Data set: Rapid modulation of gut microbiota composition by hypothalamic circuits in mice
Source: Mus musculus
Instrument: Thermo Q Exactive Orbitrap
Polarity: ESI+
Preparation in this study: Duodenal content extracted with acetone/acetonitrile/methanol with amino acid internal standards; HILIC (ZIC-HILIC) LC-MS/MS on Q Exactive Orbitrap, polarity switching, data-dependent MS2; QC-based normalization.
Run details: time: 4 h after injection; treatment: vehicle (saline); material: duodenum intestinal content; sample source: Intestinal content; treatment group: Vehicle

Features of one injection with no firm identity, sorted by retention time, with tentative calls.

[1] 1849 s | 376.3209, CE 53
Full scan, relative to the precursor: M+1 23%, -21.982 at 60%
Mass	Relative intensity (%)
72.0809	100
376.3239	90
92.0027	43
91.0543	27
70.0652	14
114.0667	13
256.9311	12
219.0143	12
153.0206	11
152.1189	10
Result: By mass alone: 114.0667 C4H8N3O+, 91.0543 C7H7+, 72.0809 C4H10N+, 70.0652 C4H8N+. Commonly read as 91.0543 (benzyl or tropylium), though other structures fit.

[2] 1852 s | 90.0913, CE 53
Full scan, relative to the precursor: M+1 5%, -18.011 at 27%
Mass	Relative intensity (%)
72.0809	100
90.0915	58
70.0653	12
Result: Likely Dimethylethanolamine, CN(C)CCO (C4H11NO, [M+H]+). Class: Organonitrogen compounds. Estimated probability 0.77.
Peak assignments: 90.0915 = C4H12NO+ (precursor); 72.0809 = C4H10N+
Ranked candidates for C4H11NO [M+H]+: Dimethylethanolamine, CN(C)CCO (77%); something else (23%)

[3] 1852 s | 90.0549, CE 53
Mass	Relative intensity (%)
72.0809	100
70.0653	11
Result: Ion formula C3H8NO2+; adduct and structure open. Much of the strong signal is not assigned to this ion. The spectrum may be mixed.

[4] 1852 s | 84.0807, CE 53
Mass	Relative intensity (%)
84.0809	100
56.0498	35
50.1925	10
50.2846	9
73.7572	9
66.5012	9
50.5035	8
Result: Ion formula C5H10N+; adduct and structure open. This scan alone may not settle the call. The spectrum may be mixed.

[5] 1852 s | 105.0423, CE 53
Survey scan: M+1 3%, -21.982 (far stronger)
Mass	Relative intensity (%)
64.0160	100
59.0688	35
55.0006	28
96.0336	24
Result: Tentative composition C4H6N2Na+. Estimated probability 0.51.
Peak assignments: 64.0160 = C2H3NNa+

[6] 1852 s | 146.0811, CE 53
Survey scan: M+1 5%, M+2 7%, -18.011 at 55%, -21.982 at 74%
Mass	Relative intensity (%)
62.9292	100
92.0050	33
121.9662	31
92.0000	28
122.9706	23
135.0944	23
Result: Tentative composition C6H12NO3+. The call may need more than this one scan. Much of the strong signal is not assigned to this ion.

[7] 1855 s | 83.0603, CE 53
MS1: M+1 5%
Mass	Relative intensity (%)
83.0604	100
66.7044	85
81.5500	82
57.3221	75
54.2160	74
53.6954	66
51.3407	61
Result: Ion formula C4H7N2+; adduct and structure open. This scan alone may not settle the call. Much of the strong signal is not assigned to this ion.

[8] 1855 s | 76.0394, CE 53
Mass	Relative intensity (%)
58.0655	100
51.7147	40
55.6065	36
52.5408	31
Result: Ion formula C2H6NO2+; adduct and structure open. This scan alone may not settle the call. Much of the strong signal is not assigned to this ion.

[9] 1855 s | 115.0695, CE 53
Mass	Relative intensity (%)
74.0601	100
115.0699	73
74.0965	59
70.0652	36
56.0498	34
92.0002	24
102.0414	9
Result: Ion formula C4H8N3O+; adduct and structure open. The selected precursor is its M+1 isotope peak. Estimated probability 0.95.

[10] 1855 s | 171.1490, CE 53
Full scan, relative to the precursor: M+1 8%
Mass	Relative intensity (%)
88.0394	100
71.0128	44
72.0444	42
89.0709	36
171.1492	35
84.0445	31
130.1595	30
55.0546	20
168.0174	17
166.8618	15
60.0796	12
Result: Ion formula C9H19N2O+; adduct and structure open. This scan alone may not settle the call. Much of the strong signal is not assigned to this ion.

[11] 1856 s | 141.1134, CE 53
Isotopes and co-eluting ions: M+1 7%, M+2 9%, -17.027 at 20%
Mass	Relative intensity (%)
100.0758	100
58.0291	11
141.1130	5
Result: Tentative composition C6H13N4+.

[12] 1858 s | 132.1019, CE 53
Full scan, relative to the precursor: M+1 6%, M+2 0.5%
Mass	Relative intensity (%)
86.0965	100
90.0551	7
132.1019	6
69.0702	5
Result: Tentatively Leucine, CC(C)CC(N)C(=O)O or a related isomer (C6H13NO2, [M+H]+). Class: Carboxylic acids and derivatives. Estimated probability 0.54.
Peak assignments: 132.1019 = C6H14NO2+ (precursor); 90.0551 = C3H8NO2+; 86.0965 = C5H12N+; 69.0702 = C5H9+
Ranked candidates for C6H13NO2 [M+H]+: Leucine, CC(C)CC(N)C(=O)O (54%); Isoleucine, CCC(C)C(N)C(=O)O (6%); something else (40%)

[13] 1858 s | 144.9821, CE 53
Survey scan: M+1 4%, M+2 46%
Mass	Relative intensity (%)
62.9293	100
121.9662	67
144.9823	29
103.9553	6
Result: Likely inorganic or metal-containing ion. Estimated probability 0.80.

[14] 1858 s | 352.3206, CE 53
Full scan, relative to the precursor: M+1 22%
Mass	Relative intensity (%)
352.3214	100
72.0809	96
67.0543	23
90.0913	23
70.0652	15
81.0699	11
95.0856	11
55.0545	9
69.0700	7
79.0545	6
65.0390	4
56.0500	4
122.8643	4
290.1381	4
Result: Tentatively 2-(dimethylamino)ethyl (9Z,12Z)-octadeca-9,12-dienoate, CCCCCC=CCC=CCCCCCCCC(=O)OCCN(C)C or a related isomer (C22H41NO2, [M+H]+). Class: Fatty Acyls. Estimated probability 0.56.
Peak assignments: 352.3214 = C22H42NO2+ (precursor); 95.0856 = C7H11+; 90.0913 = C4H12NO+; 81.0699 = C6H9+; 79.0545 = C6H7+; 72.0809 = C4H10N+; 70.0652 = C4H8N+; 69.0700 = C5H9+; 67.0543 = C5H7+; 65.0390 = C5H5+; 56.0500 = C3H6N+; 55.0545 = C4H7+
Ranked candidates for C22H41NO2 [M+H]+: 2-(dimethylamino)ethyl (9Z,12Z)-octadeca-9,12-dienoate, CCCCCC=CCC=CCCCCCCCC(=O)OCCN(C)C (56%); N-(1-hydroxybutan-2-yl)octadeca-9,12-dienamide, CCCCCC=CCC=CCCCCCCCC(=O)NC(CC)CO (5%); something else (39%)

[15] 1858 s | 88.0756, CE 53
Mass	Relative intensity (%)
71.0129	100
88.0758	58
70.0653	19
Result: Likely formula C4H9NO ([M+H]+, ion C4H10NO+). The spectrum may be mixed.

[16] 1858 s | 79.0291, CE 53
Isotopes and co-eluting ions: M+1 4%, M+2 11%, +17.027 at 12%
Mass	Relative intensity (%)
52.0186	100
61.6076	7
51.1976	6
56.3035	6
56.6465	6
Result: Likely formula C4H2N2 ([M+H]+, ion C4H3N2+). This scan alone may not settle the call. Estimated probability 0.89.
Peak assignments: 52.0186 = C3H2N+
Ranked candidates for C4H2N2 [M+H]+: fumaronitrile, N#CC=CC#N (30%); something else (70%)
